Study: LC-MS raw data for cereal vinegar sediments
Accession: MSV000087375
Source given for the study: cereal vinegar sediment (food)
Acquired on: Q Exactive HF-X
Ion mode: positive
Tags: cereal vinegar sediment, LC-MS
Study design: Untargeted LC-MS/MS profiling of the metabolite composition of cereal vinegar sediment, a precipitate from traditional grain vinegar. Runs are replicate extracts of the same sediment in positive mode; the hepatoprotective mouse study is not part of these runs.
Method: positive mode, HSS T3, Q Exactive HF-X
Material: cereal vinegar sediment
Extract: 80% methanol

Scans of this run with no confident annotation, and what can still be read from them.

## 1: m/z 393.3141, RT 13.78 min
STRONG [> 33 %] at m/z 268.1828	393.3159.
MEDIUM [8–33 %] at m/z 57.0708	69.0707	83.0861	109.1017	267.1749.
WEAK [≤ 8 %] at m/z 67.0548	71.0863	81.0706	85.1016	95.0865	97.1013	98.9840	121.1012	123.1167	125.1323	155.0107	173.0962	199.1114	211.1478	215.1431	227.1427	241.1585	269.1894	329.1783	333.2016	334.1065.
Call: [M+H]+ of C28H40O; best candidate, uncertain: Ergosta-4,6,8(14),22-tetraen-3-one, CC(C)C(C)C=CC(C)C1CCC2=C3C=CC4=CC(=O)CCC4(C)C3CCC21C.
Peak formulas, by exact mass: m/z 57.0708 C4H9+ | m/z 69.0707 C5H9+ | m/z 71.0863 C5H11+ | m/z 81.0706 C6H9+ | m/z 83.0861 C6H11+ | m/z 95.0865 C7H11+ | m/z 109.1017 C8H13+ | m/z 123.1167 C9H15+ | m/z 215.1431 C15H19O+ (loss of C13H22) | m/z 267.1749 C19H23O+ (loss of C9H18) | m/z 268.1828 C19H24O+• | m/z 393.3159 C28H41O+ (precursor)
Structure candidates for C28H40O [M+H]+, most likely first: 0.66 Ergosta-4,6,8(14),22-tetraen-3-one, CC(C)C(C)C=CC(C)C1CCC2=C3C=CC4=CC(=O)CCC4(C)C3CCC21C | 0.34 none of these

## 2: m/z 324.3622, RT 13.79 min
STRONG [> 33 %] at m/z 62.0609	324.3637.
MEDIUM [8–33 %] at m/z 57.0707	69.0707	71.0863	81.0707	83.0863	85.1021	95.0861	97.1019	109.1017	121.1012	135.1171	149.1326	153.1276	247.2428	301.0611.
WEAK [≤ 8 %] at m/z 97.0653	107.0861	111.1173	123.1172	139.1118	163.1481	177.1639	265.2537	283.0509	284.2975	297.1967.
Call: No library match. No formula scored well. Fragments with one fitting formula: 123.1172 C9H15+, 121.1012 C9H13+, 111.1173 C8H15+, 109.1017 C8H13+, 107.0861 C8H11+, 97.1019 C7H13+, 97.0653 C6H9O+, 95.0861 C7H11+, 85.1021 C6H13+, 83.0863 C6H11+, 81.0707 C6H9+, 71.0863 C5H11+, 69.0707 C5H9+, 62.0609 C2H8NO+, 57.0707 C4H9+.

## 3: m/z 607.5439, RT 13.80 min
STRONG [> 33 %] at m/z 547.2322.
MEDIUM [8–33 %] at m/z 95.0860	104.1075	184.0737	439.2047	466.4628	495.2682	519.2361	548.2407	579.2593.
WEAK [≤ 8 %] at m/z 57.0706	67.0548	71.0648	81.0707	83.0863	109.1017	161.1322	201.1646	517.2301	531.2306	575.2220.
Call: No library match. No formula scored well. Fragments with one fitting formula: 104.1075 C5H14NO+, 95.0860 C7H11+, 81.0707 C6H9+. Often a marker: 104.1075 (choline); isomers are possible.

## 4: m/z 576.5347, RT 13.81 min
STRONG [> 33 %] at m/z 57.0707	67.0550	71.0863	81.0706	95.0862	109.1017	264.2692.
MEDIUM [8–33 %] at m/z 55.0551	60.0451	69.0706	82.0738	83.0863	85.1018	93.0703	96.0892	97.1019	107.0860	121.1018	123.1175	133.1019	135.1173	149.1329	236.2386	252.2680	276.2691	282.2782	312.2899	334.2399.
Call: Best ion formula, uncertain: C37H70NO3+. A better scan would help confirm this.
Peak formulas, by exact mass: m/z 55.0551 C4H7+ | m/z 57.0707 C4H9+ | m/z 67.0550 C5H7+ | m/z 69.0706 C5H9+ | m/z 71.0863 C5H11+ | m/z 81.0706 C6H9+ | m/z 83.0863 C6H11+ | m/z 85.1018 C6H13+ | m/z 93.0703 C7H9+ | m/z 95.0862 C7H11+ | m/z 97.1019 C7H13+ | m/z 107.0860 C8H11+ | m/z 109.1017 C8H13+ | m/z 121.1018 C9H13+ | m/z 123.1175 C9H15+ | m/z 133.1019 C10H13+ | m/z 135.1173 C10H15+ | m/z 149.1329 C11H17+ | m/z 236.2386 C16H30N+ | m/z 264.2692 C18H34N+ | m/z 276.2691 C19H34N+

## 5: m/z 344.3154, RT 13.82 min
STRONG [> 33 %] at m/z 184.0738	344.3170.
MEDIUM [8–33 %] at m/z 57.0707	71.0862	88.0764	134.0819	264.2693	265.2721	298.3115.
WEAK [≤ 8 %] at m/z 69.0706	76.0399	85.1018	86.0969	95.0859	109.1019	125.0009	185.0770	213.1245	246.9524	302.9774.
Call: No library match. No formula scored well. Neutral losses: CH2O2 to 298.3115. Fragments with one fitting formula: 134.0819 C5H12NO3+, 109.1019 C8H13+, 95.0859 C7H11+, 88.0764 C4H10NO+, 86.0969 C5H12N+, 85.1018 C6H13+, 76.0399 C2H6NO2+, 71.0862 C5H11+, 69.0706 C5H9+, 57.0707 C4H9+.

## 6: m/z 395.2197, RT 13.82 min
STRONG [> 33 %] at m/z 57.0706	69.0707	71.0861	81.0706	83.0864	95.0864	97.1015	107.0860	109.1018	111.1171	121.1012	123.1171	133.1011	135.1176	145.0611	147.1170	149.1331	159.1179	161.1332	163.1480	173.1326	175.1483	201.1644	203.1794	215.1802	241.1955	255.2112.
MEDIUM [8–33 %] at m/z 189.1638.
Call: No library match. No formula scored well. Fragments with one fitting formula: 173.1326 C13H17+, 161.1332 C12H17+, 159.1179 C12H15+, 149.1331 C11H17+, 147.1170 C11H15+, 145.0611 C5H9N2O3+, 135.1176 C10H15+, 123.1171 C9H15+, 121.1012 C9H13+, 111.1171 C8H15+, 109.1018 C8H13+, 107.0860 C8H11+, 97.1015 C7H13+, 95.0864 C7H11+, 83.0864 C6H11+, 81.0706 C6H9+, 71.0861 C5H11+, 69.0707 C5H9+, 57.0706 C4H9+.

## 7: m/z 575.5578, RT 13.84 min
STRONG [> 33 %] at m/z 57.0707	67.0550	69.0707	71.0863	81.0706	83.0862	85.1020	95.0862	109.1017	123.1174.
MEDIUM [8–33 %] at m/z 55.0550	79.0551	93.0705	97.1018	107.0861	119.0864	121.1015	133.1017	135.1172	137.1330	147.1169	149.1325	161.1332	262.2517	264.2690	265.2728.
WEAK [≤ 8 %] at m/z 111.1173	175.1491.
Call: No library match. No formula scored well. Fragments with one fitting formula: 161.1332 C12H17+, 137.1330 C10H17+, 135.1172 C10H15+, 133.1017 C10H13+, 123.1174 C9H15+, 121.1015 C9H13+, 119.0864 C9H11+, 111.1173 C8H15+, 109.1017 C8H13+, 107.0861 C8H11+, 97.1018 C7H13+, 95.0862 C7H11+, 93.0705 C7H9+, 85.1020 C6H13+, 83.0862 C6H11+, 81.0706 C6H9+, 79.0551 C6H7+, 71.0863 C5H11+, 69.0707 C5H9+, 67.0550 C5H7+, 57.0707 C4H9+, 55.0550 C4H7+.

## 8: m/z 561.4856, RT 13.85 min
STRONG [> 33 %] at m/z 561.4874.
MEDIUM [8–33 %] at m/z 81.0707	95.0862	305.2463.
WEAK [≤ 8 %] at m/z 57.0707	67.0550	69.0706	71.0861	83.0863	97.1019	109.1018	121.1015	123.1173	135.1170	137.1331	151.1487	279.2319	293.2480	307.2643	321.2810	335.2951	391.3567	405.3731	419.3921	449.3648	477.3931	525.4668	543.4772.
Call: Best ion formula, uncertain: C34H66NaO4+. Another ion of the same compound would help confirm this.
Peak formulas, by exact mass: m/z 57.0707 C4H9+ | m/z 67.0550 C5H7+ | m/z 69.0706 C5H9+ | m/z 71.0861 C5H11+ | m/z 81.0707 C6H9+ | m/z 83.0863 C6H11+ | m/z 95.0862 C7H11+ | m/z 97.1019 C7H13+ | m/z 109.1018 C8H13+ | m/z 121.1015 C9H13+ | m/z 123.1173 C9H15+ | m/z 135.1170 C10H15+ | m/z 137.1331 C10H17+ | m/z 151.1487 C11H19+ | m/z 293.2480 C19H33O2+ | m/z 305.2463 C18H34NaO2+ | m/z 307.2643 C20H35O2+ | m/z 321.2810 C21H37O2+ | m/z 335.2951 C22H39O2+ | m/z 391.3567 C24H48NaO2+ (loss of C10H18O2) | m/z 477.3931 C28H54NaO4+ (loss of C6H12) | m/z 543.4772 C34H64NaO3+ (loss of H2O) | m/z 561.4874 C34H66NaO4+ (precursor)

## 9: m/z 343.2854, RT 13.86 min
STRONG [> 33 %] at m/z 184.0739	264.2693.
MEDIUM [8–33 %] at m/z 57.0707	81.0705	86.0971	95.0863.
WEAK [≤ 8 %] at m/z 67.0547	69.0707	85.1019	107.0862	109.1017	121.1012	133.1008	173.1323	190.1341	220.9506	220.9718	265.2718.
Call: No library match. No formula scored well. Fragments with one fitting formula: 109.1017 C8H13+, 95.0863 C7H11+, 86.0971 C5H12N+, 81.0705 C6H9+, 69.0707 C5H9+, 57.0707 C4H9+.

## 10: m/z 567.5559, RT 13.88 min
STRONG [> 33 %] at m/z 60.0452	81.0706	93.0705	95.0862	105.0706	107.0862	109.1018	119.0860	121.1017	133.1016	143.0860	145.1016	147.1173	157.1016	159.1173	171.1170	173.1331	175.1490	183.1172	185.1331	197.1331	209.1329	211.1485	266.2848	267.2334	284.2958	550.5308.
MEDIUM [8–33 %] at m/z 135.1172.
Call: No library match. No formula scored well. Fragments with one fitting formula: 173.1331 C13H17+, 171.1170 C13H15+, 159.1173 C12H15+, 157.1016 C12H13+, 147.1173 C11H15+, 145.1016 C11H13+, 143.0860 C11H11+, 135.1172 C10H15+, 133.1016 C10H13+, 121.1017 C9H13+, 119.0860 C9H11+, 109.1018 C8H13+, 107.0862 C8H11+, 105.0706 C8H9+, 95.0862 C7H11+, 93.0705 C7H9+, 81.0706 C6H9+, 60.0452 C2H6NO+.

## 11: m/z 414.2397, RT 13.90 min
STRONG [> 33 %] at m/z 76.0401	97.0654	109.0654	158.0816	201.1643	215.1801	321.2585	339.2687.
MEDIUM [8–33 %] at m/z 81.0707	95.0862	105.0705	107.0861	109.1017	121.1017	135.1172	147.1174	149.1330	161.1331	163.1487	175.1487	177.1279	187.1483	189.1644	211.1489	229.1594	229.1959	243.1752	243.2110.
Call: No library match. No formula scored well. Fragments with one fitting formula: 163.1487 C12H19+, 161.1331 C12H17+, 158.0816 C7H12NO3+, 149.1330 C11H17+, 147.1174 C11H15+, 135.1172 C10H15+, 121.1017 C9H13+, 109.1017 C8H13+, 109.0654 C7H9O+, 107.0861 C8H11+, 105.0705 C8H9+, 97.0654 C6H9O+, 95.0862 C7H11+, 81.0707 C6H9+, 76.0401 C2H6NO2+.

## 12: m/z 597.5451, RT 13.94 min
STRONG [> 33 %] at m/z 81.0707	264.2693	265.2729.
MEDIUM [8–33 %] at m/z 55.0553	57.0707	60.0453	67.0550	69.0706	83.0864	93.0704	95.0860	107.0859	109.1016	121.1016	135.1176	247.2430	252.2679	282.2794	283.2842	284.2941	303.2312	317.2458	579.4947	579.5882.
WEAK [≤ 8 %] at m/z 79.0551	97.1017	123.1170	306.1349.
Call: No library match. No formula scored well. Fragments with one fitting formula: 135.1176 C10H15+, 123.1170 C9H15+, 121.1016 C9H13+, 109.1016 C8H13+, 107.0859 C8H11+, 97.1017 C7H13+, 95.0860 C7H11+, 93.0704 C7H9+, 83.0864 C6H11+, 81.0707 C6H9+, 79.0551 C6H7+, 69.0706 C5H9+, 67.0550 C5H7+, 57.0707 C4H9+.

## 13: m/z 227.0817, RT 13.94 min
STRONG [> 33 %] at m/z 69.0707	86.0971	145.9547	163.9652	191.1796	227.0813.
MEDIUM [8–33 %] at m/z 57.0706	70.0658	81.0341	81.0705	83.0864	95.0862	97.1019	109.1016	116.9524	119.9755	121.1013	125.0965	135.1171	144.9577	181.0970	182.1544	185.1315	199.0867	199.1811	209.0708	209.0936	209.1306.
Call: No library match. No formula scored well. Neutral losses: CO to 199.0867. Fragments with one fitting formula: 135.1171 C10H15+, 125.0965 C8H13O+, 121.1013 C9H13+, 109.1016 C8H13+, 95.0862 C7H11+, 86.0971 C5H12N+, 81.0705 C6H9+, 81.0341 C5H5O+, 70.0658 C4H8N+, 69.0707 C5H9+, 57.0706 C4H9+. Often a marker: 86.0971 (leucine or isoleucine immonium), 70.0658 (proline immonium); isomers are possible.

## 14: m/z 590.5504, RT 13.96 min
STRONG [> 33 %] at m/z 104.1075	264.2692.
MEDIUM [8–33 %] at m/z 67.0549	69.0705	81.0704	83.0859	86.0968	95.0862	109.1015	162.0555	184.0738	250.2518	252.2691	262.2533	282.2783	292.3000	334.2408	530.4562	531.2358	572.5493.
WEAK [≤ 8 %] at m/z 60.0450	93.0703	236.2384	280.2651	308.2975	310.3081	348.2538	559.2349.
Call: Likely the lipid Cer 38:3;O2 (C38H71NO3, [M+H]+).
Peak formulas, by exact mass: m/z 60.0450 C2H6NO+ | m/z 67.0549 C5H7+ | m/z 69.0705 C5H9+ | m/z 81.0704 C6H9+ | m/z 83.0859 C6H11+ | m/z 86.0968 C5H12N+ | m/z 93.0703 C7H9+ | m/z 95.0862 C7H11+ | m/z 104.1075 C5H14NO+ | m/z 109.1015 C8H13+ | m/z 236.2384 C16H30N+ | m/z 252.2691 C17H34N+ | m/z 262.2533 C18H32N+ | m/z 264.2692 C18H34N+ | m/z 280.2651 C18H34NO+

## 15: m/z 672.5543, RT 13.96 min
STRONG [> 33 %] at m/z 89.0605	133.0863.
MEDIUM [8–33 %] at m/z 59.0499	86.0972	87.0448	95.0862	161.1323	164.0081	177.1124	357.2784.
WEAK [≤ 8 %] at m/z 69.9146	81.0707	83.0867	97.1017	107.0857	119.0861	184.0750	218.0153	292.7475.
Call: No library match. No formula scored well. Fragments with one fitting formula: 133.0863 C6H13O3+, 119.0861 C9H11+, 107.0857 C8H11+, 97.1017 C7H13+, 95.0862 C7H11+, 89.0605 C4H9O2+, 87.0448 C4H7O2+, 86.0972 C5H12N+, 81.0707 C6H9+, 59.0499 C3H7O+. Often a marker: 133.0863 (polyethylene glycol unit), 89.0605 (polyethylene glycol unit); isomers are possible.

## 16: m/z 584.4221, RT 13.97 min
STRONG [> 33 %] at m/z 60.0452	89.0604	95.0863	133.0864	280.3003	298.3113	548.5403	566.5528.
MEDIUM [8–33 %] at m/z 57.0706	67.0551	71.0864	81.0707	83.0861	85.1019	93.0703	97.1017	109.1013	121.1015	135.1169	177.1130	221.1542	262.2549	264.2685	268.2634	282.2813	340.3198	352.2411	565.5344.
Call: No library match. No formula scored well. Fragments with one fitting formula: 135.1169 C10H15+, 133.0864 C6H13O3+, 121.1015 C9H13+, 109.1013 C8H13+, 97.1017 C7H13+, 95.0863 C7H11+, 93.0703 C7H9+, 89.0604 C4H9O2+, 85.1019 C6H13+, 83.0861 C6H11+, 81.0707 C6H9+, 71.0864 C5H11+, 67.0551 C5H7+, 60.0452 C2H6NO+, 57.0706 C4H9+. Often a marker: 133.0864 (polyethylene glycol unit), 89.0604 (polyethylene glycol unit); isomers are possible.

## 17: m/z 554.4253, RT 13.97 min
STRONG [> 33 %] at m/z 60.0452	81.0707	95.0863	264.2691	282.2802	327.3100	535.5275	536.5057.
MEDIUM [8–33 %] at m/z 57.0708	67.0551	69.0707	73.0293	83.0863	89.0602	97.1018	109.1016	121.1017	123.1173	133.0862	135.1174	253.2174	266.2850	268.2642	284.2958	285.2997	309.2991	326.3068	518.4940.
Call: Best ion formula, uncertain: C28H60NO9+. This spectrum alone may not be enough to confirm it.
Peak formulas, by exact mass: m/z 57.0708 C4H9+ | m/z 67.0551 C5H7+ | m/z 69.0707 C5H9+ | m/z 73.0293 C3H5O2+ | m/z 81.0707 C6H9+ | m/z 83.0863 C6H11+ | m/z 89.0602 C4H9O2+ | m/z 95.0863 C7H11+ | m/z 97.1018 C7H13+ | m/z 109.1016 C8H13+ | m/z 121.1017 C9H13+ | m/z 123.1173 C9H15+ | m/z 133.0862 C6H13O3+ | m/z 135.1174 C10H15+ | m/z 253.2174 C16H29O2+ | m/z 264.2691 C18H34N+ | m/z 266.2850 C18H36N+ | m/z 268.2642 C17H34NO+ | m/z 282.2802 C18H36NO+ | m/z 284.2958 C18H38NO+

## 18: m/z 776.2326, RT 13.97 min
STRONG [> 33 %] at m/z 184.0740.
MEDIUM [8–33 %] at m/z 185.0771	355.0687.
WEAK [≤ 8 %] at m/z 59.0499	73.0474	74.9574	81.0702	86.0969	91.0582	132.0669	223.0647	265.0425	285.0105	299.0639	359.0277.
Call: Reads as siloxane background ion.

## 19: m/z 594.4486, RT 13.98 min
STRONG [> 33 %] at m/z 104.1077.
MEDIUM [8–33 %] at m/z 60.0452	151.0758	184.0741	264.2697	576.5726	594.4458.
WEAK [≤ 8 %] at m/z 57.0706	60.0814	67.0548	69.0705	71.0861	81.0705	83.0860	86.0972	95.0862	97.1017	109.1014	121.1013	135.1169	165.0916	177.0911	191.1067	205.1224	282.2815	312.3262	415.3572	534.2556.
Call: Ion C31H65NO7P+, likely [M+H]+ of C31H64NO7P; structure open.
Peak formulas, by exact mass: m/z 57.0706 C4H9+ | m/z 60.0452 C2H6NO+ | m/z 67.0548 C5H7+ | m/z 71.0861 C5H11+ | m/z 81.0705 C6H9+ | m/z 83.0860 C6H11+ | m/z 86.0972 C5H12N+ | m/z 95.0862 C7H11+ | m/z 97.1017 C7H13+ | m/z 104.1077 C5H14NO+ | m/z 121.1013 C9H13+ | m/z 135.1169 C10H15+ | m/z 151.0758 C9H11O2+ | m/z 165.0916 C10H13O2+ | m/z 177.0911 C11H13O2+ | m/z 184.0741 C5H15NO4P+ | m/z 191.1067 C12H15O2+ | m/z 205.1224 C13H17O2+ | m/z 264.2697 C18H34N+ | m/z 282.2815 C18H36NO+ | m/z 594.4458 C31H65NO7P+ (precursor)
